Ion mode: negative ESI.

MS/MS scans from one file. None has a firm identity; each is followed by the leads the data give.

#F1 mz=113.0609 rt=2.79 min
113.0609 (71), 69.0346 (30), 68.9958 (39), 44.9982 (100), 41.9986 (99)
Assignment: C6H9O2-; most likely C6H10O2 as [M-H]-. No structure assigned.

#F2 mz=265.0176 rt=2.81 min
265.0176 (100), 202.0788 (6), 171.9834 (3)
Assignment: C12H9O5S-; most likely C12H10O5S as [M-H]-. No structure assigned.

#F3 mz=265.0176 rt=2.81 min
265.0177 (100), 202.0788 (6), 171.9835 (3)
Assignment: C12H9O5S-; most likely C12H10O5S as [M-H]-. No structure assigned.

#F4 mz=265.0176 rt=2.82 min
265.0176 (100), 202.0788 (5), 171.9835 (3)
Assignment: C12H9O5S-; most likely C12H10O5S as [M-H]-. No structure assigned.

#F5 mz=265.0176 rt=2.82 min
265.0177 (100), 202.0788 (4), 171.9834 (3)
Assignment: C12H9O5S-; most likely C12H10O5S as [M-H]-. No structure assigned.

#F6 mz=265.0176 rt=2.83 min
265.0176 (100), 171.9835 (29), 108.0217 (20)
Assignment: C12H9O5S-; most likely C12H10O5S as [M-H]-. No structure assigned. Likely class: Benzene and substituted derivatives.
Structure candidates for C12H10O5S [M-H]-, most likely first: 4-(4-hydroxyphenoxy)benzenesulfonic acid, O=S(=O)(O)c1ccc(Oc2ccc(O)cc2)cc1, p=48% | 4-(2-hydroxyphenoxy)benzenesulfonic acid, O=S(=O)(O)c1ccc(Oc2ccccc2O)cc1, p=4% | not listed, p=48%
Assigned peaks: 265.0176: C12H9O5S- (precursor) | 171.9835: C6H4O4S-• | 108.0217: C6H4O2-•

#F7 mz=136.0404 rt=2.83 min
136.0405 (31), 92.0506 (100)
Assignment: C7H6NO2-; most likely C7H7NO2 as [M-H]-. No structure assigned.
Structure candidates for C7H7NO2 [M-H]-, most likely first: 2-Aminobenzoic acid, Nc1ccccc1C(=O)O, p=5% | N-Hydroxybenzamide, O=C(NO)c1ccccc1, p=4% | 4-Methylnicotinic acid, Cc1ccncc1C(=O)O, p=3% | not listed, p=88%
Assigned peaks: 136.0405: C7H6NO2- (precursor) | 92.0506: C6H6N- loss of CO2

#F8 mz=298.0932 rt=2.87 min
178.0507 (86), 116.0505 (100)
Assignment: Composition C13H16NO7-; not identified further.
Structure candidates for C13H17NO7 [M-H]-, most likely first: N-(4-carboxyphenyl)hexopyranosylamine, O=C(O)c1ccc(NC2OC(CO)C(O)C(O)C2O)cc1, p=8% | O=C(O)c1ccccc1NC1OC(CO)C(O)C(O)C1O, p=4% | not listed, p=88%
Assigned peaks: 178.0507: C9H8NO3- | 116.0505: C8H6N-

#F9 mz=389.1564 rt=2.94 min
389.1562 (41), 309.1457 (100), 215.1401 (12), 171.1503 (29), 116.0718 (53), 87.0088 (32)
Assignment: C16H25N2O9-; most likely C16H26N2O9 as [M-H]-. No structure assigned. Likely class: Carboxylic acids and derivatives. This scan alone may not settle the call.
Assigned peaks: 389.1562: C16H25N2O9- (precursor) | 309.1457: C15H21N2O5- loss of CH4O4 | 215.1401: C10H19N2O3- | 171.1503: C9H19N2O- | 116.0718: C5H10NO2- | 87.0088: C3H3O3-

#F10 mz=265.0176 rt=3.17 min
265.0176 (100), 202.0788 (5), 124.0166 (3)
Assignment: C12H9O5S-; most likely C12H10O5S as [M-H]-. No structure assigned.

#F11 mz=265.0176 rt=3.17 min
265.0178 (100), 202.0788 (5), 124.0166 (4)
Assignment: C12H9O5S-; most likely C12H10O5S as [M-H]-. No structure assigned.

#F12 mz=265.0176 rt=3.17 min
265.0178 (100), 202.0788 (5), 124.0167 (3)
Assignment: C12H9O5S-; most likely C12H10O5S as [M-H]-. No structure assigned.

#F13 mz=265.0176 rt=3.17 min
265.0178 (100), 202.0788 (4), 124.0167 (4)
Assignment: C12H9O5S-; most likely C12H10O5S as [M-H]-. No structure assigned.

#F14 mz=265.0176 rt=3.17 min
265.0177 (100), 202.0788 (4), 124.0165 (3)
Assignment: C12H9O5S-; most likely C12H10O5S as [M-H]-. No structure assigned.

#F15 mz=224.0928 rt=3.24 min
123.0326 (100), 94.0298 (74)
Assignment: C11H14NO4-; most likely C11H15NO4 as [M-H]-. No structure assigned.
Assigned peaks: 123.0326: C6H5NO2-• | 94.0298: C5H4NO-

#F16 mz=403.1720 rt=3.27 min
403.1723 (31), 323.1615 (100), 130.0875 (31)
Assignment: C17H27N2O9-; most likely C17H28N2O9 as [M-H]-. No structure assigned. Likely class: Carboxylic acids and derivatives. This scan alone may not settle the call.
Assigned peaks: 403.1723: C17H27N2O9- (precursor) | 323.1615: C16H23N2O5- loss of CH4O4 | 130.0875: C6H12NO2-

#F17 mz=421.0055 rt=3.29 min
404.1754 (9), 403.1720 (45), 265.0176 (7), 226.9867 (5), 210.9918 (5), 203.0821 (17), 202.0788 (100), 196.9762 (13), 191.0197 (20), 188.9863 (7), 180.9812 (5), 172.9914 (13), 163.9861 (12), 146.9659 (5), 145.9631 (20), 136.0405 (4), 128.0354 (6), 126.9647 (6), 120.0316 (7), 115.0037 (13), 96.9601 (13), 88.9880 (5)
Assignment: C18H13O8S2-; most likely C18H14O8S2 as [M-H]-. No structure assigned. Likely class: Benzene and substituted derivatives. This scan alone may not settle the call.
Structure candidates for C18H14O8S2 [M-H]-, most likely first: 4-[4-(4-sulfophenoxy)phenoxy]benzenesulfonic acid, O=S(=O)(O)c1ccc(Oc2ccc(Oc3ccc(S(=O)(=O)O)cc3)cc2)cc1, p=9% | O=S(=O)(c1cccc(S(=O)(=O)c2ccc(O)c(O)c2)c1)c1ccc(O)c(O)c1 (in silico), p=4% | O=S(=O)(O)c1ccc(Oc2ccc(S(=O)(=O)c3ccc(O)c(O)c3)cc2)cc1 (in silico), p=3% | not listed, p=84%
Assigned peaks: 265.0176: C12H9O5S- | 196.9762: C4H5O7S- | 188.9863: C6H5O5S- | 180.9812: C4H5O6S- | 172.9914: C6H5O4S- | 115.0037: C4H3O4- | 96.9601: HO4S- | 88.9880: C2HO4-

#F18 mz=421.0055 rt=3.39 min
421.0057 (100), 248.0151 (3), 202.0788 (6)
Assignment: C18H13O8S2-; most likely C18H14O8S2 as [M-H]-. No structure assigned. Likely class: Benzene and substituted derivatives. This scan alone may not settle the call.
Structure candidates for C18H14O8S2 [M-H]-, most likely first: 4-[4-(4-sulfophenoxy)phenoxy]benzenesulfonic acid, O=S(=O)(O)c1ccc(Oc2ccc(Oc3ccc(S(=O)(=O)O)cc3)cc2)cc1, p=9% | O=S(=O)(c1cccc(S(=O)(=O)c2ccc(O)c(O)c2)c1)c1ccc(O)c(O)c1 (in silico), p=4% | O=S(=O)(O)c1ccc(Oc2ccc(S(=O)(=O)c3ccc(O)c(O)c3)cc2)cc1 (in silico), p=3% | not listed, p=84%
Assigned peaks: 421.0057: C18H13O8S2- (precursor) | 248.0151: C12H8O4S-•

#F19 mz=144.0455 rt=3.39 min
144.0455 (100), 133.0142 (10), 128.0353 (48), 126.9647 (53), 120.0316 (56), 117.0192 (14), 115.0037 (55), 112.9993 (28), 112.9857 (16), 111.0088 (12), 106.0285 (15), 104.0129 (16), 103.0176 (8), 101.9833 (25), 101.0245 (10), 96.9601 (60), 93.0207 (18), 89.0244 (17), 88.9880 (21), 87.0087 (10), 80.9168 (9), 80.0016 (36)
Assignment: Ion formula probably C9H6NO-. Some main peaks are unassigned, so the spectrum may be mixed.

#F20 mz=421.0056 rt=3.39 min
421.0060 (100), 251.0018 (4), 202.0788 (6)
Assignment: C18H13O8S2-; most likely C18H14O8S2 as [M-H]-. No structure assigned. Likely class: Benzene and substituted derivatives. This scan alone may not settle the call.
Structure candidates for C18H14O8S2 [M-H]-, most likely first: 4-[4-(4-sulfophenoxy)phenoxy]benzenesulfonic acid, O=S(=O)(O)c1ccc(Oc2ccc(Oc3ccc(S(=O)(=O)O)cc3)cc2)cc1, p=9% | O=S(=O)(c1cccc(S(=O)(=O)c2ccc(O)c(O)c2)c1)c1ccc(O)c(O)c1 (in silico), p=4% | O=S(=O)(O)c1ccc(Oc2ccc(S(=O)(=O)c3ccc(O)c(O)c3)cc2)cc1 (in silico), p=3% | not listed, p=84%
Assigned peaks: 421.0060: C18H13O8S2- (precursor) | 251.0018: C11H7O5S-

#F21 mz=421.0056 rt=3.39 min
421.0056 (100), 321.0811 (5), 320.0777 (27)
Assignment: Composition C18H13O8S2-; not identified further. This scan alone may not settle the call.

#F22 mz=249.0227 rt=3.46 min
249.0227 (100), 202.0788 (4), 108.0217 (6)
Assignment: [M-H]- of C12H10O4S; best candidate, uncertain: Bisphenol S, O=S(=O)(c1ccc(O)cc1)c1ccc(O)cc1. Likely class: Benzene and substituted derivatives.
Structure candidates for C12H10O4S [M-H]-, most likely first: Bisphenol S, O=S(=O)(c1ccc(O)cc1)c1ccc(O)cc1, p=66% | not listed, p=34%
Assigned peaks: 249.0227: C12H9O4S- (precursor) | 108.0217: C6H4O2-•
